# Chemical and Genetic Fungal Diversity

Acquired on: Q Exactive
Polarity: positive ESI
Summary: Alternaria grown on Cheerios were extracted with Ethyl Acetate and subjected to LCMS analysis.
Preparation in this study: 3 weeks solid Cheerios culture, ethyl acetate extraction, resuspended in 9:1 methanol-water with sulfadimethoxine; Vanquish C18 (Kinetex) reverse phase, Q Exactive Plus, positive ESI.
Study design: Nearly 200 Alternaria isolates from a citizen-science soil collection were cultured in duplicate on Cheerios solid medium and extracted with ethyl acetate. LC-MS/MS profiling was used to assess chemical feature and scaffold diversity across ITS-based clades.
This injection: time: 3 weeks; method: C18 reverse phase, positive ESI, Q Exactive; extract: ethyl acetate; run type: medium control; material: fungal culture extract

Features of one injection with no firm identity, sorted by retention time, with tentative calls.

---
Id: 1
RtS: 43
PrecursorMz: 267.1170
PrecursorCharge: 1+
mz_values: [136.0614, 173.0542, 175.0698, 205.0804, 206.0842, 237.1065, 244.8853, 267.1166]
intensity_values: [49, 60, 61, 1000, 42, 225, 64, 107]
ion: ["C5H6N5+", null, null, "C6H10N6NaO+ (loss of C2H6O2)", null, "C7H14N6NaO2+ (loss of CH2O)", null, "C8H16N6NaO3+ (precursor)"]
-> Likely formula C8H16N6O3 ([M+Na]+, ion C8H16N6NaO3+). A better scan would help confirm this. (p = 0.73).
Ranked candidates for C8H16N6O3 [M+Na]+: COCN(COC)c1nc(N)nc(NCO)n1, p=0.34; COCNc1nc(NCO)nc(NCOC)n1, p=0.07; COCNc1nc(N)nc(N(CO)COC)n1, p=0.04; not listed, p=0.55

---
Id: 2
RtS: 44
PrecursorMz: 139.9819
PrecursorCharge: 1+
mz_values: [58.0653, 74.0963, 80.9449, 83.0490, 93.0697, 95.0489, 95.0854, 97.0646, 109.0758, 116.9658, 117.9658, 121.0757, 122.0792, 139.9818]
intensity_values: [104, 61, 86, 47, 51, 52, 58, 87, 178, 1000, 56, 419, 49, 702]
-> No annotation.

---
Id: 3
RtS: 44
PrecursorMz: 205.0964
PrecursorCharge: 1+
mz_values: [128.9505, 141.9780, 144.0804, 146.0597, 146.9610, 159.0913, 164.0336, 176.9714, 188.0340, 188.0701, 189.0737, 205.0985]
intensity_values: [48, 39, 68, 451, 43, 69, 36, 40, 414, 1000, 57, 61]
ion: [null, null, "C10H10N+ (loss of CH3NO2)", "C9H8NO+ (loss of C2H5NO)", null, "C10H11N2+ tryptophan immonium", null, null, null, "C11H10NO2+ (loss of NH3)", null, "C11H13N2O2+ (precursor)"]
-> [M+H]+ of C11H12N2O2, probably Tryptophan, NC(Cc1c[nH]c2ccccc12)C(=O)O. Likely class: Indoles and derivatives. (p = 0.85).
Ranked candidates for C11H12N2O2 [M+H]+: Tryptophan, NC(Cc1c[nH]c2ccccc12)C(=O)O, p=0.85; not listed, p=0.15

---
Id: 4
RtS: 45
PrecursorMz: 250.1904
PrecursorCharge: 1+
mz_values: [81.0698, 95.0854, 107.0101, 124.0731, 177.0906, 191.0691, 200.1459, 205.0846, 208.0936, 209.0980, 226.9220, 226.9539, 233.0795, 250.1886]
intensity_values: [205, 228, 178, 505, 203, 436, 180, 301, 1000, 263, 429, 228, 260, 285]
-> Best ion formula, uncertain: C14H24N3O+. A better scan would help confirm this. Much of the strong signal is not assigned to this ion.

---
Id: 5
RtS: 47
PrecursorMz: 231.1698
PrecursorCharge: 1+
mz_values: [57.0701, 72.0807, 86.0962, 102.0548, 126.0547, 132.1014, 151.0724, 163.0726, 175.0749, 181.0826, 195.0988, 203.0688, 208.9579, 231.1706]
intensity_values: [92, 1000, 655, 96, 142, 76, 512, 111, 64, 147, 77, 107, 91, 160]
ion: ["C4H9+", "C4H10N+", "C5H12N+", "C4H8NO2+", "C6H8NO2+", "C6H14NO2+ (loss of C5H9NO)", null, null, null, null, null, null, null, "C11H23N2O3+ (precursor)"]
-> Likely formula C11H22N2O3 ([M+H]+, ion C11H23N2O3+). (p = 0.96).
Ranked candidates for C11H22N2O3 [M+H]+: Valylleucine, CC(C)CC(NC(=O)C(N)C(C)C)C(=O)O, p=0.14; ValylIsoleucine, CCC(C)C(NC(=O)C(N)C(C)C)C(=O)O, p=0.06; not listed, p=0.80

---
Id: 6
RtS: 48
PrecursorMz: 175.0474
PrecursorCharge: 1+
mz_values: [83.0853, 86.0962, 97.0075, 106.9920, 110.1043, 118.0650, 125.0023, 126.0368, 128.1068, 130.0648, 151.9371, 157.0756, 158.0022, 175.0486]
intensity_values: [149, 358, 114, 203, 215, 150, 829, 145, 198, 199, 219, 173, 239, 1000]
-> Unknown.

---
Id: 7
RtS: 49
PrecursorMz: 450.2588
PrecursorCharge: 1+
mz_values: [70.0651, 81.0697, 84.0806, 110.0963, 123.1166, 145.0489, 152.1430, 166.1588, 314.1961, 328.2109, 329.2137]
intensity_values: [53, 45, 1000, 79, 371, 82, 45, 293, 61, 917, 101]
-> Ranked ion formulas (unconfirmed): C23H36N3O6+, score 0.70; C21H41NO7P+, score 0.13. Top candidate: [M+H]+ of C23H35N3O6. Assuming C23H36N3O6+: fragment formulas: 328.2109 C17H30NO5+, 314.1961 C16H28NO5+, 166.1588 C11H20N+, 152.1430 C10H18N+, 145.0489 C6H9O4+, 123.1166 C9H15+, 110.0963 C7H12N+, 84.0806 C5H10N+, 81.0697 C6H9+, 70.0651 C4H8N+.

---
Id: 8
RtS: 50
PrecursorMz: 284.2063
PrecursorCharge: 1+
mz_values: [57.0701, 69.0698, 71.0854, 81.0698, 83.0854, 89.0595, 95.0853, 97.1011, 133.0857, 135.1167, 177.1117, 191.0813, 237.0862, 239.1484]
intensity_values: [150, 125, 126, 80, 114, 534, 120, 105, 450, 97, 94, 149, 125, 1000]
ion: ["C4H9+", "C5H9+", "C5H11+", "C6H9+", "C6H11+", "C4H9O2+", "C7H11+", "C7H13+", "C6H13O3+", "C10H15+", null, null, null, "C10H23O6+ (loss of C2H7N)"]
-> Likely formula C12H26O6 ([M+NH4]+, ion C12H30NO6+). (p = 0.86).
Ranked candidates for C12H26O6 [M+NH4]+: 3,6,9,12,15-Pentaoxaheptadecan-1-ol, CCOCCOCCOCCOCCOCCO, p=0.11; not listed, p=0.89
